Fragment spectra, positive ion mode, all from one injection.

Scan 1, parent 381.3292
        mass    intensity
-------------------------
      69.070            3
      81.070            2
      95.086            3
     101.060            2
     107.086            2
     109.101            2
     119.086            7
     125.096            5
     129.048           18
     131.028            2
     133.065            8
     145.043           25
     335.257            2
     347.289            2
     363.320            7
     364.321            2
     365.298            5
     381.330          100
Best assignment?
Precursor loses H2O to 363.320. Small ions: 125.096 C8H13O+, 119.086 C9H11+, 109.101 C8H13+, 107.086 C8H11+, 101.060 C5H9O2+, 95.086 C7H11+, 81.070 C6H9+, 69.070 C5H9+. No formula scored well. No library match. Elutes at 324 s.

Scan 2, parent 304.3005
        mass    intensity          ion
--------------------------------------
      57.070            4      C4H9+
      58.066            1     C3H8N+
      71.086            3     C5H11+
      80.050           26     C5H6N+
      80.948            4
      81.053            1
      85.101            1
      90.977            6
      91.054            3      C7H7+
      95.085            1
     107.049            3
     107.086            1
     109.101            1
     113.060            1
     180.102            1
     212.238            2 C14H30N+ (C7H8 lost)
     213.092            2
     304.300          100 C21H38N+ precursor
Identity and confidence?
Tentatively Benzododecinium, CCCCCCCCCCCC[N+](C)(C)Cc1ccccc1 or a related isomer (C21H38N, [M]+). Estimated probability 0.52. Elutes at 325 s.
Candidates for C21H38N [M]+, with the chance of each: Benzododecinium, CCCCCCCCCCCC[N+](C)(C)Cc1ccccc1 50%; Cetylpyridinium, CCCCCCCCCCCCCCCC[n+]1ccccc1 10%; something else 40%

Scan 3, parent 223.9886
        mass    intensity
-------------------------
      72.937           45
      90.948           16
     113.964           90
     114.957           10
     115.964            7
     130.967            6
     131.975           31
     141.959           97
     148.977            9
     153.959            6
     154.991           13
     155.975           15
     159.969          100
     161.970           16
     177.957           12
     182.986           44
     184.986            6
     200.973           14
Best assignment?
Reads as inorganic or metal-containing ion. Estimated probability 0.80. Elutes at 326 s.

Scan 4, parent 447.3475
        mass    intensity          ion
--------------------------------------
      57.070           34      C4H9+
      67.055           29      C5H7+
      71.086           46     C5H11+
      81.070           69      C6H9+
      85.101           16     C6H13+
      89.060           50
      95.086           90     C7H11+
     109.101           44     C8H13+
     119.086           28     C9H11+
     123.117           36     C9H15+
     133.086           49
     135.117           31    C10H15+
     243.211           39    C18H27+
     261.222           26   C18H29O+
     269.248           43  C17H33O2+
     279.232           37  C18H31O2+
     285.242           16  C17H33O3+
     293.248          100  C19H33O2+
What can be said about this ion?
Ion formula probably C28H47O4+. Estimated probability 0.66. Elutes at 327 s.

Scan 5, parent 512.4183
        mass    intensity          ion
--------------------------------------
      57.070           25      C4H9+
      71.086           23     C5H11+
      73.065            7     C4H9O+
      85.101           19     C6H13+
      87.044            5    C4H7O2+
      89.060          100    C4H9O2+
      90.063            5
      97.101            5     C7H13+
     111.117            4     C8H15+
     117.091            7   C6H13O2+
     133.086           52   C6H13O3+
     142.027            8
     177.113           15   C8H17O4+
     221.139            3
     257.248            5  C16H33O2+
     301.274            3
     327.202            5  C14H31O8+
     495.390            5 C26H55O8+ (NH3 lost)
What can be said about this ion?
Tentatively Dodecylheptaglycol, CCCCCCCCCCCCOCCOCCOCCOCCOCCOCCOCCO or a related isomer (C26H54O8, [M+NH4]+). Likely class: Organooxygen compounds. Estimated probability 0.53. Elutes at 328 s.
Candidates for C26H54O8 [M+NH4]+, with the chance of each: Dodecylheptaglycol, CCCCCCCCCCCCOCCOCCOCCOCCOCCOCCOCCO 53%; something else 47%

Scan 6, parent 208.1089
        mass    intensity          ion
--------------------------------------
      84.960          100
     117.960           18
     120.081           45 C8H10N+ (C2H4N2O2 lost)
     124.087           23 C6H10N3+ (C4H4O2 lost)
     125.083           25
     125.987           20
     143.997           35
     148.087           24 C8H10N3+ (C2H4O2 lost)
     149.060           54 C9H9O2+ (CH5N3 lost)
     149.071           55 C8H9N2O+ (C2H5NO lost)
     150.067           38 C7H8N3O+ (C3H6O lost)
     150.103           45 C8H12N3+ (C2H2O2 lost)
     165.114           44
     166.098           69 C8H12N3O+ (C2H2O lost)
     167.082           24 C8H11N2O2+ (C2H3N lost)
     167.093           38
     190.098           19 C10H12N3O+ (H2O lost)
     208.109           52 C10H14N3O2+ precursor
Which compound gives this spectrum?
Ion formula probably C10H14N3O2+. This spectrum alone may not be enough to confirm it. Estimated probability 0.75. Elutes at 328 s.

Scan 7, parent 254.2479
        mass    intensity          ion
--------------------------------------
      55.055           13      C4H7+
      57.070           24      C4H9+
      60.045           22    C2H6NO+
      69.070           34      C5H9+
      71.086            7     C5H11+
      81.070           14      C6H9+
      83.086           23     C6H11+
      88.076            7   C4H10NO+
      89.060           79
      95.086           19     C7H11+
      97.101           15     C7H13+
      99.044            7
     111.117            7     C8H15+
     133.086           31
     173.133            6
     212.238           20 C14H30N+ (C2H2O lost)
     239.149           42
     254.248          100 C16H32NO+ precursor
Identity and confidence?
Ion formula probably C16H32NO+. This spectrum alone may not be enough to confirm it. Estimated probability 0.58. Elutes at 329 s.

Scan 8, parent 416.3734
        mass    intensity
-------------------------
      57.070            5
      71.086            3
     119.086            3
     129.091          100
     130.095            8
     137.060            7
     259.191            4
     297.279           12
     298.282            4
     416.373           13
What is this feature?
Candidate ion formulas, none certain: C24H50NO4+, score 0.88. Assuming C24H50NO4+: assigned ions: 297.279 C19H37O2+, 259.191 C14H27O4+, 137.060 C8H9O2+, 129.091 C7H13O2+, 57.070 C4H9+. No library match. Elutes at 331 s.

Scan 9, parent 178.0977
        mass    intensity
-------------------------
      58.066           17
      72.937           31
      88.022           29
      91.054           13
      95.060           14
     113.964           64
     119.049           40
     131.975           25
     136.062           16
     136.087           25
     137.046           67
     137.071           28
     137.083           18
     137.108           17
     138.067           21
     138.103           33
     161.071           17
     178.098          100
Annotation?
Ion formula probably C9H12N3O+. Elutes at 331 s.

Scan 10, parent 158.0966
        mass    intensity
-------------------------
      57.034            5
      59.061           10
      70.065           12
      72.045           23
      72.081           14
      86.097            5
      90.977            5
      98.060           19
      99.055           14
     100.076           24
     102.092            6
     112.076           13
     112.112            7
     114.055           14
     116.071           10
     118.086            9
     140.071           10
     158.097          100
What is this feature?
No formula scored well. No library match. Elutes at 331 s.

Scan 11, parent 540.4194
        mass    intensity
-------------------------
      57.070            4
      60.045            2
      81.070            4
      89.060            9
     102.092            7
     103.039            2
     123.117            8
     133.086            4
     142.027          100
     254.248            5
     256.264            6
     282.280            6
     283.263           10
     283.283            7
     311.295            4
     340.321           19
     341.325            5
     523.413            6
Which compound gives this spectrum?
Small ions: 123.117 C9H15+, 102.092 C5H12NO+, 89.060 C4H9O2+. No formula scored well. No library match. Elutes at 332 s.

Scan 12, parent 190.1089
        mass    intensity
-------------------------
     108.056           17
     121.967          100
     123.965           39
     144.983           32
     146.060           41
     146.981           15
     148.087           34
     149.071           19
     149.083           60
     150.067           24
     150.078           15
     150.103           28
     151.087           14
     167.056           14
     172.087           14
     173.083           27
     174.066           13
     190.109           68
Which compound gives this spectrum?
Ion formula probably C9H12N5+. Elutes at 333 s.

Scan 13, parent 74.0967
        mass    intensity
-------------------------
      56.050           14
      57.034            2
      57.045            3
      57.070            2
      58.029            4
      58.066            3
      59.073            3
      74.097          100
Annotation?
Likely formula C4H11N ([M+H]+, ion C4H12N+). Elutes at 334 s.

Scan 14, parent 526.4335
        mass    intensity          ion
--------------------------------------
      57.070           25      C4H9+
      69.070            3
      71.086           24     C5H11+
      73.065            6     C4H9O+
      85.101           16     C6H13+
      87.044            4
      89.060          100
      90.063            4
      97.101            4
     111.117            3
     117.091            4
     133.086           51
     134.090            4
     142.027            5
     177.113           14
     271.264            3
     327.202            7  C14H31O8+
     509.407            5 C27H57O8+ (NH3 lost)
What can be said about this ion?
Tentatively CCCCCCCCCCCCCOCCOCCOCCOCCOCCOCCOCCO or a related isomer (C27H56O8, [M+NH4]+). Likely class: Organooxygen compounds. Estimated probability 0.68. Elutes at 335 s.
Candidates for C27H56O8 [M+NH4]+, with the chance of each: CCCCCCCCCCCCCOCCOCCOCCOCCOCCOCCOCCO 68%; CC(C)CCCCCCCCCCOCCOCCOCCOCCOCCOCCOCCO 4%; something else 28%

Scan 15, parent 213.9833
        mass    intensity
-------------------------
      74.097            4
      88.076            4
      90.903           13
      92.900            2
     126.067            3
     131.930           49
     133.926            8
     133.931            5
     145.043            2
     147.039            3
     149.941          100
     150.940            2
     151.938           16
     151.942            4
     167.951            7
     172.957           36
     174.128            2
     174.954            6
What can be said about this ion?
Reads as inorganic or metal-containing ion. Estimated probability 0.80. Elutes at 339 s.

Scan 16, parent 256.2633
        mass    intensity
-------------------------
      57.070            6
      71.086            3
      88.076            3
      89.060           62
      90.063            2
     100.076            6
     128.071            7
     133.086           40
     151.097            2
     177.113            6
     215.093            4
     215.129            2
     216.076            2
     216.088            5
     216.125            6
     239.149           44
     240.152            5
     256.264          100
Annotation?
The ion is C16H34NO+. This scan alone may not settle the call. Much of the strong signal is not assigned to this ion. Elutes at 339 s.

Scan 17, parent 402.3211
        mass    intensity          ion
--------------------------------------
      57.034            7     C3H5O+
      57.070           10      C4H9+
      71.086            6     C5H11+
      83.086            8     C6H11+
     101.060           17    C5H9O2+
     109.101           34     C8H13+
     111.044           20    C6H7O2+
     127.112          100    C8H15O+
     128.115           10
     129.019           13    C5H5O4+
     129.055           28    C6H9O3+
     147.066           24   C6H11O4+
     157.013            7
     171.138           39  C10H19O2+
     185.082            6   C9H13O4+
     283.263           10  C18H35O2+
     384.329           54
     385.332           18
Annotation?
Ion formula probably C22H44NO5+. This ion alone may not settle the call. Estimated probability 0.70. Elutes at 339 s.

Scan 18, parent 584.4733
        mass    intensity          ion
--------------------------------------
      57.070           25      C4H9+
      69.070            5      C5H9+
      71.086           28     C5H11+
      73.065            6     C4H9O+
      85.101           19     C6H13+
      87.044            5    C4H7O2+
      89.060          100    C4H9O2+
      90.063            5
      97.101            7     C7H13+
     117.091            6   C6H13O2+
     133.086           52   C6H13O3+
     134.090            4
     177.113           18   C8H17O4+
     221.139            4  C10H21O5+
     280.263            5  C18H34NO+
     282.279           12  C18H36NO+
     283.282            9
     310.311            5  C20H40NO+
What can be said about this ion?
Tentatively CCCCCCCCCCCCCCOCCOCCOCCOCCOCCOCCOCCOCCO or a related isomer (C30H62O9, [M+NH4]+). Likely class: Organooxygen compounds. Estimated probability 0.59. Elutes at 342 s.
Candidates for C30H62O9 [M+NH4]+, with the chance of each: CCCCCCCCCCCCCCOCCOCCOCCOCCOCCOCCOCCOCCO 59%; something else 41%

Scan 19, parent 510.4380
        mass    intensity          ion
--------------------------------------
      57.070           26      C4H9+
      71.086           25     C5H11+
      73.065            6     C4H9O+
      85.101           19     C6H13+
      89.060          100
      97.101            6     C7H13+
     133.086           50
     177.113           15
     194.941            7
     212.952            5
     217.957            7
     253.264            6
     254.248           14  C16H32NO+
     255.252            7
     281.295            6
     282.280           14
     283.175           11  C12H27O7+
     493.413            5
Best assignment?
Tentatively CCCCCCCCCCCCCCCOCCOCCOCCOCCOCCOCCO or a related isomer (C27H56O7, [M+NH4]+). Likely class: Organooxygen compounds. Estimated probability 0.62. Elutes at 349 s.
Candidates for C27H56O7 [M+NH4]+, with the chance of each: CCCCCCCCCCCCCCCOCCOCCOCCOCCOCCOCCO 62%; something else 38%

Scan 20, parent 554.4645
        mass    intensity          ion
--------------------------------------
      57.070           25      C4H9+
      69.070            4
      71.086           24     C5H11+
      73.065            9     C4H9O+
      83.086            4
      85.101           19     C6H13+
      89.060          100
      91.057            8
     133.086           50
     169.086           23   C9H13O3+
     177.113           18
     197.082           23  C10H13O4+
     223.064            9
     225.043            4
     254.248            8  C16H32NO+
     282.279           12  C18H36NO+
     285.010            7
     355.070           10
Annotation?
Tentatively CCCCCCCCCCCCCCCOCCOCCOCCOCCOCCOCCOCCO or a related isomer (C29H60O8, [M+NH4]+). Likely class: Organooxygen compounds. Estimated probability 0.60. Elutes at 350 s.
Candidates for C29H60O8 [M+NH4]+, with the chance of each: CCCCCCCCCCCCCCCOCCOCCOCCOCCOCCOCCOCCO 60%; something else 40%

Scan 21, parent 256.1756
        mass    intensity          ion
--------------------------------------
      87.044            2
      89.060          100    C4H9O2+
      90.063            3
     128.071            5
     130.087            2
     133.086           61   C6H13O3+
     134.090            3
     142.123            3
     151.097            5   C6H15O4+
     177.113           10 C8H17O4+ (C2H9NO2 lost)
     214.109            3
     215.093            3
     215.129            5
     216.114            4
     216.124            3
     239.149           58 C10H23O6+ (NH3 lost)
     240.097            7
     240.152            5
Best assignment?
[M+NH4]+ of C10H22O6, probably pentaethylene glycol, OCCOCCOCCOCCOCCO. Likely class: Organooxygen compounds. Estimated probability 0.88. Elutes at 352 s.
Candidates for C10H22O6 [M+NH4]+, with the chance of each: pentaethylene glycol, OCCOCCOCCOCCOCCO 88%; something else 12%

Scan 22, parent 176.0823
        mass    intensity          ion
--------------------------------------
      88.022           38
      93.045            9 C5H5N2+ (C4H5NO lost)
      95.060           13 C5H7N2+ (C4H3NO lost)
     109.076            8 C6H9N2+ (C3HNO lost)
     130.032           14
     134.072           32 C7H8N3+ (C2H2O lost)
     135.056           14 C7H7N2O+ (C2H3N lost)
     135.067           30
     135.092           14
     136.051           20 C6H6N3O+ (C3H4 lost)
     136.062           21
     136.076           14 C8H10NO+ (CN2 lost)
     136.087           29
     137.046           23
     137.072           10 C7H9N2O+ (C2HN lost)
     148.087            9 C8H10N3+ (CO lost)
     149.082            9
     176.082          100 C9H10N3O+ precursor
Best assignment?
Ion formula probably C9H10N3O+. Estimated probability 0.52. Elutes at 355 s.

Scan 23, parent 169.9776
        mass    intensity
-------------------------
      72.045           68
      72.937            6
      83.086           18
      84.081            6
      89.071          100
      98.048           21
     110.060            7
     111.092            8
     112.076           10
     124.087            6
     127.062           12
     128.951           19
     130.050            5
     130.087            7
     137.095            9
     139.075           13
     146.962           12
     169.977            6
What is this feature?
No formula scored well. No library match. Elutes at 357 s.

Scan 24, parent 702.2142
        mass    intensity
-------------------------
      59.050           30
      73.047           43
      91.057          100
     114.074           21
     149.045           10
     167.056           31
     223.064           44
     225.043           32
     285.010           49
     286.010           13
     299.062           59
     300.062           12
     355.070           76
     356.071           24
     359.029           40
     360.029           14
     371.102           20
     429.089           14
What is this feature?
Reads as siloxane background ion. Estimated probability 0.95. Elutes at 362 s.

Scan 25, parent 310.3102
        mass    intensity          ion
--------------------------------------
      57.070            8      C4H9+
      69.070            7      C5H9+
      71.086            4     C5H11+
      72.081            7    C4H10N+
      73.029            7
      81.070            8      C6H9+
      83.086            3     C6H11+
      93.070            3      C7H9+
      95.086            7     C7H11+
      97.101            3     C7H13+
     133.086            3
     158.154            7   C9H20NO+
     209.118           12
     237.112            9
     247.871            8
     270.280           28 C17H36NO+ (C3H4 lost)
     271.283            3
     310.311          100 C20H40NO+ precursor
Best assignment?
Ion formula probably C20H40NO+. Estimated probability 0.88. Elutes at 362 s.

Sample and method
Acquired on: Q-Exactive
Run details: run type: blank
Data set: assorted dataset
Accession: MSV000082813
